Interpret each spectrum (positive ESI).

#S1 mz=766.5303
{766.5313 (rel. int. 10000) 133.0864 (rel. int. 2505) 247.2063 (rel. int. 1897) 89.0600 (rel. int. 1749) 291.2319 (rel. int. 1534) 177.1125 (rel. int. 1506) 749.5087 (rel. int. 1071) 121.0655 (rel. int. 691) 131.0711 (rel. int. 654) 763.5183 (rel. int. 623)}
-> Tentative composition C39H76NO13+. Confidence 0.59. RT 6.4 min.
Peak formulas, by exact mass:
  766.5313 C39H76NO13+ precursor
  291.2319 C19H31O2+
  247.2063 C17H27O+
  121.0655 C8H9O+
  89.0600 C4H9O2+
Candidates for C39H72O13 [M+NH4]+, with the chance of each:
  CCCCCCCCCc1ccc(OCCOCCOCCOCCOCCOCCOCCOCCOCCOCCOCCOCCO)cc1 0.48
  none of these 0.52

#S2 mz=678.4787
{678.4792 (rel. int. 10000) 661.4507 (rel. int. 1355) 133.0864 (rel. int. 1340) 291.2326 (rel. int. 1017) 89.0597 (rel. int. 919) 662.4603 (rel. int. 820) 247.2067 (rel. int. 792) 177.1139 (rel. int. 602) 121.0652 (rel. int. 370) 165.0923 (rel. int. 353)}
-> Tentative composition C35H68NO11+. Confidence 0.78. RT 6.4 min.
Peak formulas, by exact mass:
  678.4792 C35H68NO11+ precursor
  661.4507 C35H65O11+ loss of NH3
  291.2326 C19H31O2+
  247.2067 C17H27O+
  121.0652 C8H9O+
  89.0597 C4H9O2+

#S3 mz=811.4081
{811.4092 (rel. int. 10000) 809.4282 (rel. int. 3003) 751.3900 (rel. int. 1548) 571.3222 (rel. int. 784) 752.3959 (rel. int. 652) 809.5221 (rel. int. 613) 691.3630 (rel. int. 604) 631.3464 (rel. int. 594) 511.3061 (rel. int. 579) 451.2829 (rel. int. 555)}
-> Tentative composition C39H64NaO16+. RT 6.5 min.

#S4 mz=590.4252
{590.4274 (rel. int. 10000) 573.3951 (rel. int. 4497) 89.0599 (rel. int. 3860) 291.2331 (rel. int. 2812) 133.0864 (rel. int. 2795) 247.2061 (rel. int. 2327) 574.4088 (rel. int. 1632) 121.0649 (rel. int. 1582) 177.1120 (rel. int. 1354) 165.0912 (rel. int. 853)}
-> [M+NH4]+ of C31H56O9; a weak lead is CCCCCCCCCc1ccc(OCCOCCOCCOCCOCCOCCOCCOCCO)cc1 or something close to it. Confidence 0.50. RT 6.4 min.
Peak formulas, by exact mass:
  590.4274 C31H60NO9+ precursor
  573.3951 C31H57O9+ loss of NH3
  291.2331 C19H31O2+
  247.2061 C17H27O+
  165.0912 C10H13O2+
  121.0649 C8H9O+
Candidates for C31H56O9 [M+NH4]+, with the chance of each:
  CCCCCCC(C)(C)c1ccc(OCCOCCOCCOCCOCCOCCOCCOCCO)cc1 0.19
  CCCCCCCCCc1ccc(OCCOCCOCCOCCOCCOCCOCCOCCO)cc1 0.18
  none of these 0.63

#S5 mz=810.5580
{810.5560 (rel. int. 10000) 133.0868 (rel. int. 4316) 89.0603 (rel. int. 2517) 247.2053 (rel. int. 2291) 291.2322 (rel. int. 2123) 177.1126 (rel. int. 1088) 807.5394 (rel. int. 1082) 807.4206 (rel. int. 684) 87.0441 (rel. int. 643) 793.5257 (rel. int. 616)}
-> Composition C41H80NO14+; not identified further. Confidence 0.94. RT 6.3 min.
Peak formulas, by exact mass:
  810.5560 C41H80NO14+ precursor
  793.5257 C41H77O14+ loss of NH3
  291.2322 C19H31O2+
  247.2053 C17H27O+
  89.0603 C4H9O2+
  87.0441 C4H7O2+

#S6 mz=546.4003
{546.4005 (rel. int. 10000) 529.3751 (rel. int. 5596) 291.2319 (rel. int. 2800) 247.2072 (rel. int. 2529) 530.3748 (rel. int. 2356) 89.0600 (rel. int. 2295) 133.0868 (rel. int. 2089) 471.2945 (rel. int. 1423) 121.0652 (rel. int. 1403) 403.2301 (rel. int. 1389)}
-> [M+NH4]+ of C29H52O8; a weak lead is CCCCCCCCCc1ccc(OCCOCCOCCOCCOCCOCCOCCO)cc1 or something close to it. Confidence 0.52. RT 6.4 min.
Peak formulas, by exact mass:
  546.4005 C29H56NO8+ precursor
  529.3751 C29H53O8+ loss of NH3
  403.2301 C20H35O8+
  291.2319 C19H31O2+
  121.0652 C8H9O+
Candidates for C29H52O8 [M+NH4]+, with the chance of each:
  CCCCCCC(C)(C)c1ccc(OCCOCCOCCOCCOCCOCCOCCO)cc1 0.21
  CCCCCCCCCc1ccc(OCCOCCOCCOCCOCCOCCOCCO)cc1 0.12
  none of these 0.67

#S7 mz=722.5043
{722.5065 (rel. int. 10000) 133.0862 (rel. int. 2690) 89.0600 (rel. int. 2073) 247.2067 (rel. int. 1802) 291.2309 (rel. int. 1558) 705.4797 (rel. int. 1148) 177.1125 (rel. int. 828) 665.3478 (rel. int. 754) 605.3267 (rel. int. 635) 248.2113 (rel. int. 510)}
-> [M+NH4]+ of C37H68O12; best candidate, uncertain: CCCCCCCCCc1ccc(OCCOCCOCCOCCOCCOCCOCCOCCOCCOCCOCCO)cc1. Confidence 0.66. RT 6.4 min.
Peak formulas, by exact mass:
  722.5065 C37H72NO12+ precursor
  705.4797 C37H69O12+ loss of NH3
  291.2309 C19H31O2+
  247.2067 C17H27O+
  89.0600 C4H9O2+
Candidates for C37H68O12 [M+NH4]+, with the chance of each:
  CCCCCCCCCc1ccc(OCCOCCOCCOCCOCCOCCOCCOCCOCCOCCOCCO)cc1 0.66
  none of these 0.34

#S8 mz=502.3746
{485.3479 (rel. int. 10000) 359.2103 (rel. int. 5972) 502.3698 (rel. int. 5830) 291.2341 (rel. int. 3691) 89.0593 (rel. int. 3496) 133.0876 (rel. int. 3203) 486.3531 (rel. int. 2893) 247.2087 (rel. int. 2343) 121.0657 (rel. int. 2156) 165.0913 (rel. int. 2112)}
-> Tentative composition C27H52NO7+. This scan alone may not settle the call. Confidence 0.82. RT 6.4 min.
Peak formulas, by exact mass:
  502.3698 C27H52NO7+ precursor
  485.3479 C27H49O7+ loss of NH3
  165.0913 C10H13O2+

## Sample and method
Instrument: maXis
Study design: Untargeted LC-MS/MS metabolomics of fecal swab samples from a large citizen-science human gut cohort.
Sample: run type: blank
Dataset: AmericanGut3K dataset
Keywords: Fecal
Repository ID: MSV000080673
